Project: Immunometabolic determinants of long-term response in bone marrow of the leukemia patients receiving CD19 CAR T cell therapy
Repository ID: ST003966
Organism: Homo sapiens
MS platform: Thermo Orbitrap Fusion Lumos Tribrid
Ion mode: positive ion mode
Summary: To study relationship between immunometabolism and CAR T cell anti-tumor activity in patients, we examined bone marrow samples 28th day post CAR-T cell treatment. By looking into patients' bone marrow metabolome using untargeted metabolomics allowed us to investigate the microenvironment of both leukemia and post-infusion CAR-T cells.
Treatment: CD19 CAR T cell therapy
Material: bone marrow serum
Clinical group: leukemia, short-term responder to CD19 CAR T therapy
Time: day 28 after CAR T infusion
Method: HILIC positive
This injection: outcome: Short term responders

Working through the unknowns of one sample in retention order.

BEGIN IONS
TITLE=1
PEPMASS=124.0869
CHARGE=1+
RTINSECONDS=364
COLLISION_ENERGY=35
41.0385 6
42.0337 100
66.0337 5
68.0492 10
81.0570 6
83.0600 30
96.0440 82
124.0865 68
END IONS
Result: Ion C6H10N3+, likely [M+H]+ of C6H9N3; structure open.
Possible structures for C6H9N3 [M+H]+ (probability): 2,4,6-trimethyl-1,3,5-triazine, Cc1nc(C)nc(C)n1 43% | 3,3'-Iminobispropanenitrile, N#CCCNCCC#N 10% | 2,5-dimethylpyrimidin-4-amine, Cc1ncc(C)c(N)n1 3% | other 44%
Annotated peaks: 124.0865: C6H10N3+ (precursor) | 83.0600: C4H7N2+ | 68.0492: C4H6N+ | 66.0337: C4H4N+ | 42.0337: C2H4N+ | 41.0385: C3H5+

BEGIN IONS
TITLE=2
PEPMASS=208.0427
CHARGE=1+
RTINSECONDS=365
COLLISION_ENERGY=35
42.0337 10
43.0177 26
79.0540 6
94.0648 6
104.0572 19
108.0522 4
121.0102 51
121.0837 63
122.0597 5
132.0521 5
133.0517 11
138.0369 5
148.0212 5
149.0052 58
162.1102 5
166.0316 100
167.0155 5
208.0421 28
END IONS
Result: Best ion formula, uncertain: C10H10NO2S+.
Annotated peaks: 208.0421: C10H10NO2S+ (precursor) | 167.0155: C8H7O2S+ | 166.0316: C8H8NOS+ | 149.0052: C8H5OS+ | 148.0212: C8H6NS+ | 138.0369: C7H8NS+ | 133.0517: C8H7NO+• | 122.0597: C7H8NO+ | 121.0102: C7H5S+ | 94.0648: C6H8N+ | 79.0540: C6H7+ | 43.0177: C2H3O+ | 42.0337: C2H4N+

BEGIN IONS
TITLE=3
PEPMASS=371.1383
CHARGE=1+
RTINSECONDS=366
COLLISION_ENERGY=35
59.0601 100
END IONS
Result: Low-mass fragments fit 59.0601 C2H7N2+. Candidate ion formulas, none certain: C15H23N4O5S+ (92% of fragment height). Top candidate: [M+H]+ of C15H22N4O5S.

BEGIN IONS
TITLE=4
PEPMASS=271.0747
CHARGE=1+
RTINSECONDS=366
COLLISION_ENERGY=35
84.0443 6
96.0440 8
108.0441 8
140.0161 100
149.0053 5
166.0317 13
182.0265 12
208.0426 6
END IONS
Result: [M+H]+ of C11H14N2O4S; a weak lead is 3-(Cystein-S-yl)paracetamol, CC(=O)Nc1ccc(O)c(SCC(N)C(=O)O)c1 or something close to it.
Possible structures for C11H14N2O4S [M+H]+ (probability): 3-(Cystein-S-yl)paracetamol, CC(=O)Nc1ccc(O)c(SCC(N)C(=O)O)c1 42% | CC(=O)Nc1ccc(O)cc1SCC(N)C(=O)O 4% | other 54%
Annotated peaks: 208.0426: C10H10NO2S+ | 182.0265: C8H8NO2S+ | 166.0317: C8H8NOS+ | 149.0053: C8H5OS+ | 140.0161: C6H6NOS+ | 108.0441: C6H6NO+ | 96.0440: C5H6NO+ | 84.0443: C4H6NO+

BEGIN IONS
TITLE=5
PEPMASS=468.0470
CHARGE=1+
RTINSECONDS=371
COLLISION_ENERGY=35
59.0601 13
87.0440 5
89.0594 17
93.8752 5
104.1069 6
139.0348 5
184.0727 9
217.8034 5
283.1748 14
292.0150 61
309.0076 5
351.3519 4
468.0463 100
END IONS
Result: Tentatively Cc1cc(N(C2OC(C(=O)O)C(O)C(O)C2O)S(=O)(=O)c2ccc(N)cc2)no1 (C16H19N3O9S, [M+K]+). Another ion of the same compound would help confirm this.
Annotated peaks: 468.0463: C16H19KN3O9S+ (precursor) | 309.0076: C14H10KN2O2S+ | 292.0150: C10H11KN3O3S+ | 139.0348: C2H7N2O5+ | 104.1069: C5H14NO+ | 89.0594: C4H9O2+ | 87.0440: C4H7O2+ | 59.0601: C2H7N2+

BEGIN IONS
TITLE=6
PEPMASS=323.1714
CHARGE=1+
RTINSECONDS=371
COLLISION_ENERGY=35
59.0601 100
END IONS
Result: Low-mass fragments fit 59.0601 C2H7N2+. Candidate ion formulas, none certain: C15H23N4O4+ (49% of fragment height).

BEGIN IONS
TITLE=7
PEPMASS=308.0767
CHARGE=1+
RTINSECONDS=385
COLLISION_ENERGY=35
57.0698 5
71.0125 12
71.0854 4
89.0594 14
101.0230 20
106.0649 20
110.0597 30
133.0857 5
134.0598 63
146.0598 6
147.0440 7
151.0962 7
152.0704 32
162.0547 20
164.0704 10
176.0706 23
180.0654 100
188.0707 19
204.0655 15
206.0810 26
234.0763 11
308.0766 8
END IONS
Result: Best ion formula, uncertain: C14H14NO7+.
Annotated peaks: 308.0766: C14H14NO7+ (precursor) | 234.0763: C12H12NO4+ | 206.0810: C11H12NO3+ | 204.0655: C11H10NO3+ | 188.0707: C11H10NO2+ | 180.0654: C9H10NO3+ | 176.0706: C10H10NO2+ | 164.0704: C9H10NO2+ | 162.0547: C9H8NO2+ | 152.0704: C8H10NO2+ | 147.0440: C9H7O2+ | 146.0598: C9H8NO+ | 134.0598: C8H8NO+ | 110.0597: C6H8NO+ | 106.0649: C7H8N+ | 101.0230: C4H5O3+ | 89.0594: C4H9O2+ | 71.0125: C3H3O2+ | 57.0698: C4H9+

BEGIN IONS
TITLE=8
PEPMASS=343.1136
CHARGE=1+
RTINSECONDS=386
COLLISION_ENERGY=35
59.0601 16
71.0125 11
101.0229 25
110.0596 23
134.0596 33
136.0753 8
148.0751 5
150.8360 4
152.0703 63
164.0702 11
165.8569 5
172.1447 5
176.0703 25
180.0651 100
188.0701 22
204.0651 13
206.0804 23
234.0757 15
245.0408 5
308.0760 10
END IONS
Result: Best ion formula, uncertain: C14H19N2O8+.
Annotated peaks: 308.0760: C14H14NO7+ | 234.0757: C12H12NO4+ | 206.0804: C11H12NO3+ | 204.0651: C11H10NO3+ | 188.0701: C11H10NO2+ | 180.0651: C9H10NO3+ | 176.0703: C10H10NO2+ | 164.0702: C9H10NO2+ | 152.0703: C8H10NO2+ | 148.0751: C9H10NO+ | 136.0753: C8H10NO+ | 134.0596: C8H8NO+ | 110.0596: C6H8NO+ | 101.0229: C4H5O3+ | 71.0125: C3H3O2+ | 59.0601: C2H7N2+

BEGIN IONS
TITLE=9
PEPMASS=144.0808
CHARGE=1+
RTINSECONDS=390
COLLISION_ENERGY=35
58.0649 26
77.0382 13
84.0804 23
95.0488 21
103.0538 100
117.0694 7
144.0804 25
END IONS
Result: Low-mass fragments fit 117.0694 C9H9+, 103.0538 C8H7+, 77.0382 C6H5+.

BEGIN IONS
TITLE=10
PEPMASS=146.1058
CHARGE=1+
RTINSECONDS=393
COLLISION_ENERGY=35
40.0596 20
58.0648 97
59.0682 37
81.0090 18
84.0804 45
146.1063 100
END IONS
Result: Low-mass fragments fit 84.0804 C5H10N+. The spectrum may be mixed.

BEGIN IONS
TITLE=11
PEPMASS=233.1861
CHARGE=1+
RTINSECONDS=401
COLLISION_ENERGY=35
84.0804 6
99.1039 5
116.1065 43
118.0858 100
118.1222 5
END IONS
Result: Best ion formula, uncertain: C11H25N2O3+.
Annotated peaks: 118.1222: C6H16NO+ | 118.0858: C5H12NO2+ | 116.1065: C6H14NO+ | 84.0804: C5H10N+

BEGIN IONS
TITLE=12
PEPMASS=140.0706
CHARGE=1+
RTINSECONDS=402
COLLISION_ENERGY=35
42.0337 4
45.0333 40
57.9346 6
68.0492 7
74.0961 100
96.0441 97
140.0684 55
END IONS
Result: Low-mass fragments fit 96.0441 C5H6NO+, 74.0961 C4H12N+, 68.0492 C4H6N+, 45.0333 C2H5O+.

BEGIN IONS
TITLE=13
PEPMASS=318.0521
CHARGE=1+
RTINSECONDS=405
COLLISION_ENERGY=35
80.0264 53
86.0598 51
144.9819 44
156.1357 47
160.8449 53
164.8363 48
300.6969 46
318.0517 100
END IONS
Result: Ion formula C12H13N3NaO4S+; adduct and structure open. Another ion of the same compound would help confirm this.

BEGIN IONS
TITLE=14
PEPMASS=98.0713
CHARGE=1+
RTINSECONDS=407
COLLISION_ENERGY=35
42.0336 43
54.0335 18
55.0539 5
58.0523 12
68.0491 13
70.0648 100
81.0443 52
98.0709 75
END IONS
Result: Ion C4H8N3+, likely [M+H]+ of C4H7N3; structure open. The spectrum may be mixed.
Possible structures for C4H7N3 [M+H]+ (probability): 3-cyanopropanimidamide, N#CCCC(=N)N 20% | other 80%
Annotated peaks: 98.0709: C4H8N3+ (precursor) | 81.0443: C4H5N2+ | 54.0335: C3H4N+ | 42.0336: C2H4N+

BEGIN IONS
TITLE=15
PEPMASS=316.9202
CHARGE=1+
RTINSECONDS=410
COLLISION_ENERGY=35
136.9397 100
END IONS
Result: Probably not a sample metabolite as such: salt cluster ion, C4H9O8PNaK2+.

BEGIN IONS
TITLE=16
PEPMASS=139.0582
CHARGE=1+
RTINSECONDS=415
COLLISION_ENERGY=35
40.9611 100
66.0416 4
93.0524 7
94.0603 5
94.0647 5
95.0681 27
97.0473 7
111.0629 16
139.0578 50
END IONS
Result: Ion formula C7H8NO2+; adduct and structure open. The selected precursor is its M+1 isotope peak. The spectrum may be mixed.
